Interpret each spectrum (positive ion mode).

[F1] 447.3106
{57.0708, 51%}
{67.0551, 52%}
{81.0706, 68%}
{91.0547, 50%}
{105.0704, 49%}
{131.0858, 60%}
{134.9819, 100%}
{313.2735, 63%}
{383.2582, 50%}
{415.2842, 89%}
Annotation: Tentative composition C27H43O5+. Energy setting: 27.5.
Assigned peaks: 415.2842: C26H39O4+ (loss of CH4O) | 383.2582: C25H35O3+ (loss of C2H8O2) | 131.0858: C10H11+ | 105.0704: C8H9+ | 91.0547: C7H7+ | 81.0706: C6H9+ | 67.0551: C5H7+ | 57.0708: C4H9+

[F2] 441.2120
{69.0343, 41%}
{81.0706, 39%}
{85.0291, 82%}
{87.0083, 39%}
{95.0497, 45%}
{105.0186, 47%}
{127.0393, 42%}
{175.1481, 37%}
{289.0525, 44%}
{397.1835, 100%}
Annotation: Tentative composition C22H33O9+. Energy setting: 27.5.
Assigned peaks: 175.1481: C13H19+ | 127.0393: C6H7O3+ | 105.0186: C3H5O4+ | 95.0497: C6H7O+ | 87.0083: C3H3O3+ | 85.0291: C4H5O2+ | 81.0706: C6H9+ | 69.0343: C4H5O+

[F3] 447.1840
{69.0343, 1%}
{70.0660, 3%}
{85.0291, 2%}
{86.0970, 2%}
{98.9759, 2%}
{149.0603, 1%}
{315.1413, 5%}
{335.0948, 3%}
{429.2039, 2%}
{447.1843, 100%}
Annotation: Fragments with one fitting formula: 86.0970 C5H12N+, 85.0291 C4H5O2+. Often a marker: 86.0970 (leucine or isoleucine immonium); isomers are possible. Energy setting: 27.5.

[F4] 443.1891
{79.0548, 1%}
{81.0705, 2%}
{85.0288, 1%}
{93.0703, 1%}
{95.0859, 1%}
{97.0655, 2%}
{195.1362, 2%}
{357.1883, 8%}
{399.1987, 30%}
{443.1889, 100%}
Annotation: Likely formula C19H32O10 ([M+Na]+, ion C19H32NaO10+). Energy setting: 27.5.

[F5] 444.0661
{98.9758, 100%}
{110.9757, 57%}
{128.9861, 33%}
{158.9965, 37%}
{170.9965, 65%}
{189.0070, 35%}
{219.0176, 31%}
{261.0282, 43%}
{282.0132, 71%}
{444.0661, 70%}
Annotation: Losses from the precursor: C6H10O5 to 282.0132. Energy setting: 27.5.

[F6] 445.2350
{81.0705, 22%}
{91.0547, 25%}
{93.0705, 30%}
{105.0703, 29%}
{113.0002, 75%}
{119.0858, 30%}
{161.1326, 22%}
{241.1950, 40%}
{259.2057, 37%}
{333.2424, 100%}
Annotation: Likely formula C22H37O7P ([M+H]+, ion C22H38O7P+). Energy setting: 27.5.
Chance of each structure for C22H37O7P [M+H]+: CCC=CCC=CCC=CCC=CCCCCC(=O)OCC(O)COP(=O)(O)OC (in silico), p=0.08 | CCC=CCC=CCC=CCC=CCCCCC(=O)OC(CO)COP(=O)(O)OC (in silico), p=0.03 | something else, p=0.89
Assigned peaks: 333.2424: C21H33O3+ | 259.2057: C18H27O+ | 241.1950: C18H25+ | 161.1326: C12H17+ | 119.0858: C9H11+ | 113.0002: CH6O4P+ | 105.0703: C8H9+ | 93.0705: C7H9+ | 91.0547: C7H7+ | 81.0705: C6H9+

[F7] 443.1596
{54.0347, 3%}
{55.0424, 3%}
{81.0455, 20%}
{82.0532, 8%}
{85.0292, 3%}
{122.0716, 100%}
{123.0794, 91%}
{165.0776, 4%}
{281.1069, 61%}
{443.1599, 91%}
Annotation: Tentative composition C18H27N4O7S+. Energy setting: 27.5.
Chance of each structure for C18H26N4O7S [M+H]+: Cc1ncc(Cn2c(C)c(CCOC3OC(CO)C(O)C(O)C3O)sc2=O)c(N)n1 (in silico), p=0.17 | something else, p=0.83
Assigned peaks: 443.1599: precursor | 281.1069: C12H17N4O2S+ | 123.0794: C6H9N3+• | 122.0716: C6H8N3+ | 81.0455: C4H5N2+

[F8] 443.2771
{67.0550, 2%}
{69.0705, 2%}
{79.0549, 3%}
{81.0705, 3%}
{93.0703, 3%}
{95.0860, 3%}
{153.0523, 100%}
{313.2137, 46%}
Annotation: Likely formula C25H40O5 ([M+Na]+, ion C25H40NaO5+). Energy setting: 27.5.
Assigned peaks: 313.2137: C19H30NaO2+ | 153.0523: C6H10NaO3+

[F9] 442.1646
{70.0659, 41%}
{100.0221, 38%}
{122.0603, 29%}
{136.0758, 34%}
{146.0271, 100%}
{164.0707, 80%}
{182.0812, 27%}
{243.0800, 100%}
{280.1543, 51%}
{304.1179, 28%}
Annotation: Candidate ion formulas, none certain: C19H28N3O7S+ (score 0.77, explains 84%). Top candidate: [M+H]+ of C19H27N3O7S. Assuming C19H28N3O7S+: fragments: 280.1543 C15H22NO4+, 243.0800 C10H15N2O3S+, 182.0812 C9H12NO3+, 164.0707 C9H10NO2+, 146.0271 C5H8NO2S+, 136.0758 C8H10NO+, 122.0603 C7H8NO+, 100.0221 C4H6NS+, 70.0659 C4H8N+. Energy setting: 27.5.

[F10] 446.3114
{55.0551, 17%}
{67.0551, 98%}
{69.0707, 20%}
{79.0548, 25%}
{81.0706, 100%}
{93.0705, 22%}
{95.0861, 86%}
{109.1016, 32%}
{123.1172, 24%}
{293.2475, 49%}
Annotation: Fragments with one fitting formula: 123.1172 C9H15+, 109.1016 C8H13+, 95.0861 C7H11+, 93.0705 C7H9+, 81.0706 C6H9+, 79.0548 C6H7+. Energy setting: 27.5.

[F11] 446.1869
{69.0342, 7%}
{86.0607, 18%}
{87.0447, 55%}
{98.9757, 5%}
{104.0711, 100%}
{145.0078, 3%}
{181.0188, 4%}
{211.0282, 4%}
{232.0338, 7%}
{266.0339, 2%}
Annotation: Fragments with one fitting formula: 104.0711 C4H10NO2+, 87.0447 C4H7O2+, 86.0607 C4H8NO+, 69.0342 C4H5O+. Energy setting: 27.5.

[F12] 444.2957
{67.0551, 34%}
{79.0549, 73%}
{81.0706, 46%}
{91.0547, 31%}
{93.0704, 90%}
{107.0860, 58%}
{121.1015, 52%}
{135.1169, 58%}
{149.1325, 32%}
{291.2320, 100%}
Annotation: Tentative composition C23H42NO7+. Energy setting: 27.5.
Assigned peaks: 291.2320: C19H31O2+ | 149.1325: C11H17+ | 135.1169: C10H15+ | 121.1015: C9H13+ | 107.0860: C8H11+ | 93.0704: C7H9+ | 91.0547: C7H7+ | 81.0706: C6H9+ | 79.0549: C6H7+ | 67.0551: C5H7+

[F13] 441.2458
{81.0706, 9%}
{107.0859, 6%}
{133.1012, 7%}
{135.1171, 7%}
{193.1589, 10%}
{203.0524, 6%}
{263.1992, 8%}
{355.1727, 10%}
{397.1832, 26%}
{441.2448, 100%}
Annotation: Candidate ion formulas, none certain: C21H38NaO8+ (score 0.24, explains 87%). Fragments with one fitting formula: 135.1171 C10H15+, 133.1012 C10H13+, 107.0859 C8H11+, 81.0706 C6H9+. Energy setting: 27.5.

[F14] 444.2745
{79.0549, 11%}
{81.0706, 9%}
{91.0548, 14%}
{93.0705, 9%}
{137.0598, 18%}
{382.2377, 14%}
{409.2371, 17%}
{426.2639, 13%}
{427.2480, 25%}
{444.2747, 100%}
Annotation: Tentative composition C26H38NO5+. Energy setting: 27.5.
Assigned peaks: 444.2747: precursor | 427.2480: C26H35O5+ (loss of NH3) | 426.2639: C26H36NO4+ (loss of H2O) | 382.2377: C24H32NO3+ (loss of C2H6O2) | 137.0598: C8H9O2+ | 93.0705: C7H9+ | 91.0548: C7H7+ | 81.0706: C6H9+ | 79.0549: C6H7+

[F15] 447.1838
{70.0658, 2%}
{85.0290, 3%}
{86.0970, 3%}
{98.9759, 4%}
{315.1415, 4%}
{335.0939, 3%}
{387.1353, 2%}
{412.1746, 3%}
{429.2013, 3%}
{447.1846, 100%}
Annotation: Losses from the precursor: C5H8O4 to 315.1415. Fragments with one fitting formula: 86.0970 C5H12N+, 85.0290 C4H5O2+, 70.0658 C4H8N+. Often a marker: 86.0970 (leucine or isoleucine immonium), 70.0658 (proline immonium); isomers are possible. Energy setting: 27.5.

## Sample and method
Source given for the study: Boehmeria nivea
MS platform: Q Exactive
Title: Reference metabolome of Boehmeria nivea, several tissues, redundant spectra removed
